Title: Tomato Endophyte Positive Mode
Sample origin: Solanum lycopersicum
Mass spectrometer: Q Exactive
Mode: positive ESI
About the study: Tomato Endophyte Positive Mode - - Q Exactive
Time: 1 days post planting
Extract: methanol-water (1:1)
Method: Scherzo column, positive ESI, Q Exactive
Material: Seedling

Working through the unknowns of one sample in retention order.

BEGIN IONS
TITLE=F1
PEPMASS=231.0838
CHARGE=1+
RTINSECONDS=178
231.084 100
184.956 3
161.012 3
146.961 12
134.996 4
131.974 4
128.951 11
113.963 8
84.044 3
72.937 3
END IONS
Low-mass fragments fit 84.044 C4H6NO+.

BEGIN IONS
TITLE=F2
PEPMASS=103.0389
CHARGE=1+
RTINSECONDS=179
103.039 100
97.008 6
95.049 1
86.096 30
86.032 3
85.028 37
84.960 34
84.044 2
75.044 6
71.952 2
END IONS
Losses from the precursor: H2O to 85.028, CO to 75.044. Low-mass fragments fit 85.028 C4H5O2+, 75.044 C3H7O2+.

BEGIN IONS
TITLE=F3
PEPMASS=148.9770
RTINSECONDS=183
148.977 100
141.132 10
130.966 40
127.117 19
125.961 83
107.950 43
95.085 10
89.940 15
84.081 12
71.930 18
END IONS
Reads as iron adduct ion (FeC2H7NO3+).

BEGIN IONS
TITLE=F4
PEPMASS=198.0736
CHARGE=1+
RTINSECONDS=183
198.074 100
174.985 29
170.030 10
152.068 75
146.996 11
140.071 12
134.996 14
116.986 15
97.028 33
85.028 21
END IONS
C7H13NNaO4+; most likely C7H13NO4 as [M+Na]+. No structure assigned.

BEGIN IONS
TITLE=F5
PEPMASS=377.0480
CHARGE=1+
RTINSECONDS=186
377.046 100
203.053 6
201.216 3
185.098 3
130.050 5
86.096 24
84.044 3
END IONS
Low-mass fragments fit 130.050 C5H8NO3+, 86.096 C5H12N+, 84.044 C4H6NO+.

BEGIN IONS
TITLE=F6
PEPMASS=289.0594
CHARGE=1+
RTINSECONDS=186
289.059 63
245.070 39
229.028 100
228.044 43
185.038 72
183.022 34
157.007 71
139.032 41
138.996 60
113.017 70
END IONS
C9H13N4O5S+; most likely C9H12N4O5S as [M+H]+. No structure assigned.
Annotated peaks: 289.059 C9H13N4O5S+ precursor; 245.070 C8H13N4O3S+; 229.028 C8H9N2O4S+; 228.044 C8H10N3O3S+; 185.038 C7H9N2O2S+; 183.022 C7H7N2O2S+; 157.007 C5H5N2O2S+; 139.032 C6H7N2S+; 138.996 C5H3N2OS+; 113.017 C4H5N2S+

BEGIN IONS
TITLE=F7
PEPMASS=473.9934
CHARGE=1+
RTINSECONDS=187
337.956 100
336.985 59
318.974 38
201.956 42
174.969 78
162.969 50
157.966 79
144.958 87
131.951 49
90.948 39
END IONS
Likely inorganic or metal-containing ion.

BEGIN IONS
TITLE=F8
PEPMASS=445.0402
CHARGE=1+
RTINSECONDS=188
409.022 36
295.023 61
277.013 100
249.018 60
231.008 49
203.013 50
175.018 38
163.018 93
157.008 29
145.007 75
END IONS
Tentative formulas, best first: C12H19N2O12P2+ (95% of fragment height). If right, neutral C12H18N2O12P2, [M+H]+. Assuming C12H19N2O12P2+: peaks explained: 295.023 C8H13N2O6P2+, 277.013 C8H11N2O5P2+, 249.018 C7H11N2O4P2+, 231.008 C7H9N2O3P2+.
